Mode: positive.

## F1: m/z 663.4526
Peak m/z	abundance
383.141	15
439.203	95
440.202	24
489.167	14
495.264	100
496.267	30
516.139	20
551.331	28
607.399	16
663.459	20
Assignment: [M+H]+ of C42H63O4P; a weak lead is Tris(2,4-di-tert-butylphenyl)phosphate, CC(C)(C)c1ccc(OP(=O)(Oc2ccc(C(C)(C)C)cc2C(C)(C)C)Oc2ccc(C(C)(C)C)cc2C(C)(C)C)c(C(C)(C)C)c1 or something close to it. Retention time: 27.2 min.
Candidates for C42H63O4P [M+H]+, with the chance of each: Tris(2,4-di-tert-butylphenyl)phosphate, CC(C)(C)c1ccc(OP(=O)(Oc2ccc(C(C)(C)C)cc2C(C)(C)C)Oc2ccc(C(C)(C)C)cc2C(C)(C)C)c(C(C)(C)C)c1, p=31% | tris(2,6-ditert-butylphenyl) phosphate, CC(C)(C)c1cccc(C(C)(C)C)c1OP(=O)(Oc1c(C(C)(C)C)cccc1C(C)(C)C)Oc1c(C(C)(C)C)cccc1C(C)(C)C, p=6% | tris(2,5-ditert-butylphenyl) phosphate, CC(C)(C)c1ccc(C(C)(C)C)c(OP(=O)(Oc2cc(C(C)(C)C)ccc2C(C)(C)C)Oc2cc(C(C)(C)C)ccc2C(C)(C)C)c1, p=5% | tris(2,3-ditert-butylphenyl) phosphate, CC(C)(C)c1cccc(OP(=O)(Oc2cccc(C(C)(C)C)c2C(C)(C)C)Oc2cccc(C(C)(C)C)c2C(C)(C)C)c1C(C)(C)C, p=4% | not listed, p=54%

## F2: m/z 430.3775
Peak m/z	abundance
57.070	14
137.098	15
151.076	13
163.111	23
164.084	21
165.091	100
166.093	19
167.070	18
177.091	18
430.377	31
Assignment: By mass alone: 151.076 C9H11O2+, 57.070 C4H9+. Retention time: 27.2 min.

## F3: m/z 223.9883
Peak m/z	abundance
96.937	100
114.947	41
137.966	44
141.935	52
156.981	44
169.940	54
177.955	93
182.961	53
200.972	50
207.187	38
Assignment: Likely inorganic or metal-containing ion. Retention time: 27.2 min.

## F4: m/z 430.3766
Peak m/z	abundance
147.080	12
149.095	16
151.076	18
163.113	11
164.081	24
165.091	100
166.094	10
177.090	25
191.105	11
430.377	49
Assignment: By mass alone: 151.076 C9H11O2+. Retention time: 27.3 min.

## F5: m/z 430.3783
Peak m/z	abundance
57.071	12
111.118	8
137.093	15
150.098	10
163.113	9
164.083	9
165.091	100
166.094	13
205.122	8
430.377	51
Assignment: By mass alone: 57.071 C4H9+. Retention time: 27.3 min.

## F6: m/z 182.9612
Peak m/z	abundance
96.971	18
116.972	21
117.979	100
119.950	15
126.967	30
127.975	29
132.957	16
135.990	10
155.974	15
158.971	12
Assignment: Likely inorganic or metal-containing ion. Retention time: 27.3 min.

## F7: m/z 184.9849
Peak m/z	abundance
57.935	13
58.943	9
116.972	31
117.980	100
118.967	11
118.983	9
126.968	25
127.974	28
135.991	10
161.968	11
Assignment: Likely inorganic or metal-containing ion. Retention time: 27.3 min.

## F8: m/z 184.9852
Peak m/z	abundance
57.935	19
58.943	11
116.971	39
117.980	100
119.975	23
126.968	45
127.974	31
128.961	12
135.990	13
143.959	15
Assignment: Likely inorganic or metal-containing ion. Retention time: 27.3 min.

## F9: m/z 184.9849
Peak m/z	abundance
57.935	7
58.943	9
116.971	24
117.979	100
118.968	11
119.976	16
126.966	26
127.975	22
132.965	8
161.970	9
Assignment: Likely inorganic or metal-containing ion. Retention time: 27.3 min.

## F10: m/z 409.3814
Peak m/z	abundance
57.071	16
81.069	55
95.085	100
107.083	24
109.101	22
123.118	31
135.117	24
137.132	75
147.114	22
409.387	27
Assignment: Ion formula C30H49+; adduct and structure open. A better scan would help confirm this. Retention time: 27.3 min.

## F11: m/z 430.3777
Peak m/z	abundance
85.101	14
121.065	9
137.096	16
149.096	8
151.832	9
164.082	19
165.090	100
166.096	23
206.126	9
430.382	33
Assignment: By mass alone: 137.096 C9H13O+, 121.065 C8H9O+, 85.101 C6H13+. Formula candidates: C27H48N3O+ 0.26. Retention time: 27.3 min.

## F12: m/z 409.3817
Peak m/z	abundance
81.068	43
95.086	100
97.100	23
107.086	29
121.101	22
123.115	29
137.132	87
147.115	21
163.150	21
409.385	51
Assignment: By mass alone: 137.132 C10H17+, 121.101 C9H13+, 97.100 C7H13+, 95.086 C7H11+. Retention time: 27.4 min.

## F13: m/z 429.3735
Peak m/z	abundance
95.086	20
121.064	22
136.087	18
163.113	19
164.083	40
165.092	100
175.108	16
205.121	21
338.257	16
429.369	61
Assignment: Ion formula C29H49O2+; adduct and structure open. A better scan would help confirm this. Retention time: 27.4 min.

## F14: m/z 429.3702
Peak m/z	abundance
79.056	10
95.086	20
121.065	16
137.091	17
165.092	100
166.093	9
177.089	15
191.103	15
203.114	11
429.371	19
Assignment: Ion formula C29H49O2+; adduct and structure open. Retention time: 27.4 min.

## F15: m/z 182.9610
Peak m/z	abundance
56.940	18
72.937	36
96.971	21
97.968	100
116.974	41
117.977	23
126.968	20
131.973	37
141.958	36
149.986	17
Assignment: Likely inorganic or metal-containing ion. Retention time: 27.4 min.

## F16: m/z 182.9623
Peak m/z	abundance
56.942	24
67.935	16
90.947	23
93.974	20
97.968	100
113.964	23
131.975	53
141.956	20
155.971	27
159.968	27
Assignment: Likely inorganic or metal-containing ion. Retention time: 27.4 min.

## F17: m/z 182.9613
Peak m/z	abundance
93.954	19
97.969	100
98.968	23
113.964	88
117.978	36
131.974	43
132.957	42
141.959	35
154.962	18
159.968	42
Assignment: Likely inorganic or metal-containing ion. Retention time: 27.4 min.

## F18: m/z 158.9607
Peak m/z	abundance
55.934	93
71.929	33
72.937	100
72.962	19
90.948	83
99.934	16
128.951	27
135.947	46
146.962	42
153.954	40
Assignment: Likely inorganic or metal-containing ion. Retention time: 27.4 min.

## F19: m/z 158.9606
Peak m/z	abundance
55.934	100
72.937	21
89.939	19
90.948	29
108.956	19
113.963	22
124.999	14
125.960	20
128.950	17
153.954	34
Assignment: Likely inorganic or metal-containing ion. Retention time: 27.4 min.

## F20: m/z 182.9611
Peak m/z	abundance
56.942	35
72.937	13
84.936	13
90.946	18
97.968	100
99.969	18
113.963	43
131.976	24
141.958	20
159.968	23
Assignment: Likely inorganic or metal-containing ion. Retention time: 27.4 min.

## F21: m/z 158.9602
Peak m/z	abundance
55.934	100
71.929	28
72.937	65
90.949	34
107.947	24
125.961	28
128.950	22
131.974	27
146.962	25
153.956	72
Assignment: Likely inorganic or metal-containing ion. Retention time: 27.4 min.

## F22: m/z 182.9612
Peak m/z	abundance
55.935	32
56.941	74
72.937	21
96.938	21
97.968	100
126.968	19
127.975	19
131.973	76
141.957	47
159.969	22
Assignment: Likely inorganic or metal-containing ion. Retention time: 27.4 min.

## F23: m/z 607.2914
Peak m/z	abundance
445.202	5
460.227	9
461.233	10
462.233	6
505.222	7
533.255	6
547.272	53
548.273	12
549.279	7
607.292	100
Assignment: Mass differences fit C2H4O2 to 547.272. Ion formula C36H39N4O5+; adduct and structure open. A better scan would help confirm this. Retention time: 27.5 min.

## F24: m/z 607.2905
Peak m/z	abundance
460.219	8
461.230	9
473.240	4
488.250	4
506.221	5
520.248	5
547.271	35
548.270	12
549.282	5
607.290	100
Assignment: Mass differences fit C2H4O2 to 547.271. Ion formula probably C36H39N4O5+. A better scan would help confirm this. Retention time: 27.5 min.
Candidates for C36H38N4O5 [M+H]+, with the chance of each: C=CC1=C(C)c2cc3nc(c4c5[nH]c(cc6[nH]c(cc1n2)c(C)c6CC)c(C)c5C(=O)OC(=O)C4)C(CCCOC(C)=O)C3C, p=10% | not listed, p=90%

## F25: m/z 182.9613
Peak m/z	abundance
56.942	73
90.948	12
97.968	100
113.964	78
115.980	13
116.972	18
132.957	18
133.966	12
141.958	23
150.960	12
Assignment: Likely inorganic or metal-containing ion. Retention time: 27.5 min.

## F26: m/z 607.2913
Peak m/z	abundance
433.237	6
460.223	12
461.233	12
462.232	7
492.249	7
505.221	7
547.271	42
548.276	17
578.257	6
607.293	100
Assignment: Mass differences fit C2H4O2 to 547.271, C6H10O4 to 461.233. Ion C36H39N4O5+, likely [M+H]+ of C36H38N4O5; structure open. Likely class: Tetrapyrroles and derivatives. A better scan would help confirm this. Retention time: 27.5 min.

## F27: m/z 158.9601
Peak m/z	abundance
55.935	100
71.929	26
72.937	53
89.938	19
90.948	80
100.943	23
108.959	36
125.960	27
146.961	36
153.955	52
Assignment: Likely inorganic or metal-containing ion. Retention time: 27.5 min.

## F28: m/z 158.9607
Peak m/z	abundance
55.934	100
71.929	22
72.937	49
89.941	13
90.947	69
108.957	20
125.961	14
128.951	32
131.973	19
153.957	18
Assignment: Likely inorganic or metal-containing ion. Retention time: 27.5 min.

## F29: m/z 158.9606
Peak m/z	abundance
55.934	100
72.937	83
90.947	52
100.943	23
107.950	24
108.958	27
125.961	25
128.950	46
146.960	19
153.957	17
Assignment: Likely inorganic or metal-containing ion. Retention time: 27.5 min.

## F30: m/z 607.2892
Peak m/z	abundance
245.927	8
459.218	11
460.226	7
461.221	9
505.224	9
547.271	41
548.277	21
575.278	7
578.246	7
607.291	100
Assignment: Mass differences fit C2H4O2 to 547.271. Ion formula probably C36H39N4O5+. A better scan would help confirm this. Retention time: 27.7 min.

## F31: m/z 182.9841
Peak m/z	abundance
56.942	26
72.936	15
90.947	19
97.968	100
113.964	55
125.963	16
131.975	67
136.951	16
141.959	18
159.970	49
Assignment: Likely inorganic or metal-containing ion. Retention time: 27.7 min.

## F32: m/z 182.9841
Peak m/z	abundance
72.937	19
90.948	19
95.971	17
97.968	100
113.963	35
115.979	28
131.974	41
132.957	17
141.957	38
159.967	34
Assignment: Likely inorganic or metal-containing ion. Retention time: 27.7 min.

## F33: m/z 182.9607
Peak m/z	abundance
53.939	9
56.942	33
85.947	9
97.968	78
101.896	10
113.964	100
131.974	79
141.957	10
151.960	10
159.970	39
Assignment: Likely inorganic or metal-containing ion. Retention time: 27.7 min.

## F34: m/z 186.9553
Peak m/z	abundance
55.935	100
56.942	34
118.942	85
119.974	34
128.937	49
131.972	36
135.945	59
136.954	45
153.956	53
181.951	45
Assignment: Likely inorganic or metal-containing ion. Retention time: 27.7 min.

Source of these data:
Organism: Nepenthes x ventrata
Mass spectrometer: Bruker Daltonics maXis series
This injection: treatment: untreated (no prey); time: 72 h; method: concentrated injection, positive mode; extract: polar (methanol buffer); material: leaf blade
Title: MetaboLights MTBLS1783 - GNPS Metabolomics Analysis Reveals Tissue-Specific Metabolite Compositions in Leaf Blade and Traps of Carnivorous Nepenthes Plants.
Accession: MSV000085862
